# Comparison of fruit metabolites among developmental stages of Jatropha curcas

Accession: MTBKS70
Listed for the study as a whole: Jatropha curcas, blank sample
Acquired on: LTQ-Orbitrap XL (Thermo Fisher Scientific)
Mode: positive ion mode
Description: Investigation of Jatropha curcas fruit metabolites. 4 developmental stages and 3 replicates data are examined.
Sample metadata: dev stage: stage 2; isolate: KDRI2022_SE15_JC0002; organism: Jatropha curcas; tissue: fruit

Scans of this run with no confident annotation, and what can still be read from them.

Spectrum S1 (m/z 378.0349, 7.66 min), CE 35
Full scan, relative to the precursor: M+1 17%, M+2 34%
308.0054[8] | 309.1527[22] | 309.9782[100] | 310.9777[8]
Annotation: Likely inorganic or metal-containing ion.

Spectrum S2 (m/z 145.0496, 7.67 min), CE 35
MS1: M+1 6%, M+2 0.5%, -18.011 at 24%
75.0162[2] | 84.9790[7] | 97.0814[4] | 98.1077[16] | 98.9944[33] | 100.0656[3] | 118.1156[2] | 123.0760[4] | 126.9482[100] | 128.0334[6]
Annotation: Ion formula probably C6H9O4+. Much of the strong signal is not assigned to this ion.

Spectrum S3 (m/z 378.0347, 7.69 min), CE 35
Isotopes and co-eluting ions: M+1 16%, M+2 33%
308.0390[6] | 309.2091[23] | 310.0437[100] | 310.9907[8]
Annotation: Likely inorganic or metal-containing ion. A better scan would help confirm this.

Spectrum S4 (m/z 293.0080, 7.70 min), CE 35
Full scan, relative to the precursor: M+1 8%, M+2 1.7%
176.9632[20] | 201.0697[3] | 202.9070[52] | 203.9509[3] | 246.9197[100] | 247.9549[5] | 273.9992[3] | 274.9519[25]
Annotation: Likely inorganic or metal-containing ion.

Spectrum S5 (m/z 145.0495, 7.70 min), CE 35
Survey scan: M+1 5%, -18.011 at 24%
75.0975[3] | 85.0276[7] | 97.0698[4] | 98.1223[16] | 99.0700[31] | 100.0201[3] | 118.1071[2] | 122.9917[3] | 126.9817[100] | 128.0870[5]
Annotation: Composition C6H9O4+; not identified further. A better scan would help confirm this. Much of the strong signal is not assigned to this ion.

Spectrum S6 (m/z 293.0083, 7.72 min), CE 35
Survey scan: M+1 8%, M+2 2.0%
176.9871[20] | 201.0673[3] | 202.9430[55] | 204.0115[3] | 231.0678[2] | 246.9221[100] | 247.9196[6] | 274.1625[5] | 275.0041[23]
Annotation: Likely inorganic or metal-containing ion.

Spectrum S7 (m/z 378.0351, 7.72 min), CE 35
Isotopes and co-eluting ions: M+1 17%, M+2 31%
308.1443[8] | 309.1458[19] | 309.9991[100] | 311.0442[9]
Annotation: Likely inorganic or metal-containing ion. A better scan would help confirm this.

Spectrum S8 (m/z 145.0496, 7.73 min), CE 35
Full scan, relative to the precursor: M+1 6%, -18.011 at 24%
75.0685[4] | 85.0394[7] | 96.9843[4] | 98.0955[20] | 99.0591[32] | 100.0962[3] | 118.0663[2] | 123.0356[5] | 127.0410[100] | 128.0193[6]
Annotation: Composition C6H9O4+; not identified further. A better scan would help confirm this.

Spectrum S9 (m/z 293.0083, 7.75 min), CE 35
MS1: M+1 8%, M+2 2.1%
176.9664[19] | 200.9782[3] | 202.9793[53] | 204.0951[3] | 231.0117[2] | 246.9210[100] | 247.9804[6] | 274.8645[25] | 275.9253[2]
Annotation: Likely inorganic or metal-containing ion.

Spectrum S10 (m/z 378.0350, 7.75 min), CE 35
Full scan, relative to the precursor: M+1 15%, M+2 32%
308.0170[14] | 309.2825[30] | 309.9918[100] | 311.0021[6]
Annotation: Likely inorganic or metal-containing ion. A better scan would help confirm this.

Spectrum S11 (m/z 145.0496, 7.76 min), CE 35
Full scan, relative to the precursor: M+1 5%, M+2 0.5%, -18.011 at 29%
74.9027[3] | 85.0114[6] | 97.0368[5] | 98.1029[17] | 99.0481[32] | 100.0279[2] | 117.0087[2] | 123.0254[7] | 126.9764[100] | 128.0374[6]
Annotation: Composition C6H9O4+; not identified further. A better scan would help confirm this. Much of the strong signal is not assigned to this ion.

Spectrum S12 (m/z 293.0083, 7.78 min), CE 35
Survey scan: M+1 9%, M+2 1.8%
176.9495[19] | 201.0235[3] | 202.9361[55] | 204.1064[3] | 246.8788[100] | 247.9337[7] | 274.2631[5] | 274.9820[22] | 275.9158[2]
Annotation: Likely inorganic or metal-containing ion.

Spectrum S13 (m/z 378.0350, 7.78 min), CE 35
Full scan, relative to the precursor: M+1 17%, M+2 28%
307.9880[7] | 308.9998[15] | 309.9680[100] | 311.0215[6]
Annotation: Likely inorganic or metal-containing ion. A better scan would help confirm this.

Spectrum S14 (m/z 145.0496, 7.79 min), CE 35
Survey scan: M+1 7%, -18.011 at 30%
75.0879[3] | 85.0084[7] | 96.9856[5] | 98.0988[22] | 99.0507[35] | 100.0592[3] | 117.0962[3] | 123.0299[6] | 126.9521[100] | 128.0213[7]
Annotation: Ion formula probably C6H9O4+. A better scan would help confirm this. Much of the strong signal is not assigned to this ion.

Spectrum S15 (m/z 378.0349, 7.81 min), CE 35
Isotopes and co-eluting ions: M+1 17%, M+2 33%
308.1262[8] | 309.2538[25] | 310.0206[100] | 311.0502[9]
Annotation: Likely inorganic or metal-containing ion. A better scan would help confirm this.

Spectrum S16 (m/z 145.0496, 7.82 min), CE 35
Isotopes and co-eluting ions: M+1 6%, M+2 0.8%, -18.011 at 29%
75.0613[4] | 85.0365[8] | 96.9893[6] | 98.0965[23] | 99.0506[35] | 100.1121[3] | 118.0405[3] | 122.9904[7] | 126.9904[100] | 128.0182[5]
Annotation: Ion formula probably C6H9O4+. A better scan would help confirm this. Much of the strong signal is not assigned to this ion.

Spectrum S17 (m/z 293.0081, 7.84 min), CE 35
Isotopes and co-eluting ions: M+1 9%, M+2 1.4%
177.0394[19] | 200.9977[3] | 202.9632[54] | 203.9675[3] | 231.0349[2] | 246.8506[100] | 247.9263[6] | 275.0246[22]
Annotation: Likely inorganic or metal-containing ion. A better scan would help confirm this.

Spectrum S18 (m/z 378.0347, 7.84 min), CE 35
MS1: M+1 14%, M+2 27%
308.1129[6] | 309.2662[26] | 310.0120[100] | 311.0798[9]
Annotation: Likely inorganic or metal-containing ion. A better scan would help confirm this.

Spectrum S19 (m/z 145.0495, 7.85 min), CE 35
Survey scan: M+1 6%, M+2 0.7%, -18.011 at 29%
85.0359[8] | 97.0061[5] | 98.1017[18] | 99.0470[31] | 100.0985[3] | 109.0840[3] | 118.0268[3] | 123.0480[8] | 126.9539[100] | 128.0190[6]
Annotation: Ion formula probably C6H9O4+. A better scan would help confirm this. Much of the strong signal is not assigned to this ion.

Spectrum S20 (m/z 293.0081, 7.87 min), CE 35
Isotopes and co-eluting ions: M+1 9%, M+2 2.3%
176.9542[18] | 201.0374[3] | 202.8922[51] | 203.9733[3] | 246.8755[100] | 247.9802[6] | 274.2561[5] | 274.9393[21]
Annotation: Likely inorganic or metal-containing ion.

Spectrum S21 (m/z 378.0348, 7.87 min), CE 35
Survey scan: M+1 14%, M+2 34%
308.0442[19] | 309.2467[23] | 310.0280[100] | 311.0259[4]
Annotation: Likely inorganic or metal-containing ion. A better scan would help confirm this.

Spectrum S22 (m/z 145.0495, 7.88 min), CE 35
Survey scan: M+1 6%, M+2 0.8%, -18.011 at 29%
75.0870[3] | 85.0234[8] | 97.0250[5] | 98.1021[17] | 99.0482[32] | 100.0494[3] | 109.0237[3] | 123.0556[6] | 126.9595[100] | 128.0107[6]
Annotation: Ion formula probably C6H9O4+. Much of the strong signal is not assigned to this ion.

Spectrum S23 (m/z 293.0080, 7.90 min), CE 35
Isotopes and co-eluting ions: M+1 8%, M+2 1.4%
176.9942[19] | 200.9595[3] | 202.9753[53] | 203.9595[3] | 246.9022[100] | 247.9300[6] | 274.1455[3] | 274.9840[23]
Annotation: Likely inorganic or metal-containing ion. A better scan would help confirm this.

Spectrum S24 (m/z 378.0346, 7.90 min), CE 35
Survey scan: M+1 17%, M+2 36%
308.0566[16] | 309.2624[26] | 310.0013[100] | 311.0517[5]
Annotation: Likely inorganic or metal-containing ion. A better scan would help confirm this.

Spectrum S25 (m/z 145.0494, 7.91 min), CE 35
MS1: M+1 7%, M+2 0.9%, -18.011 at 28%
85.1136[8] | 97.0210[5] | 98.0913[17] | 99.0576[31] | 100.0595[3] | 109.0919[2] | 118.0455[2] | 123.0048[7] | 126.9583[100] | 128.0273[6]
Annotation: Ion formula probably C6H9O4+. A better scan would help confirm this. Much of the strong signal is not assigned to this ion.

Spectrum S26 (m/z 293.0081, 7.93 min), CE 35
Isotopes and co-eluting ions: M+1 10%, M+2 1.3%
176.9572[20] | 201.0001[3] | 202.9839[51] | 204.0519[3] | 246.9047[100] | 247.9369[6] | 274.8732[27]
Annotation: Likely inorganic or metal-containing ion.

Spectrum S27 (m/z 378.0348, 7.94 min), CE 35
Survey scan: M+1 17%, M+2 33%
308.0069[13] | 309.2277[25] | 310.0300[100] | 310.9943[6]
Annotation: Likely inorganic or metal-containing ion. A better scan would help confirm this.

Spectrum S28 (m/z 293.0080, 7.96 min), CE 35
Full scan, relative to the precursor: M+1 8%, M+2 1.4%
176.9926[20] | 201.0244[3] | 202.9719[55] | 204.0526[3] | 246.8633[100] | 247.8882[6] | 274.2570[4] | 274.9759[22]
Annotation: Likely inorganic or metal-containing ion.

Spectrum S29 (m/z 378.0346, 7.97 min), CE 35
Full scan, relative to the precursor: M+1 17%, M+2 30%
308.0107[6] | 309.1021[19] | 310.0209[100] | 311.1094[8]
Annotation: Likely inorganic or metal-containing ion. A better scan would help confirm this.

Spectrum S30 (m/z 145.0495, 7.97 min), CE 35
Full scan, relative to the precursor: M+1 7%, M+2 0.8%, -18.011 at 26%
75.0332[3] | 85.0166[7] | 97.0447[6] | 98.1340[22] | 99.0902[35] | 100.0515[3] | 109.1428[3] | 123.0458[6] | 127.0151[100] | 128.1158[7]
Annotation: Ion formula probably C6H9O4+. A better scan would help confirm this. Much of the strong signal is not assigned to this ion.
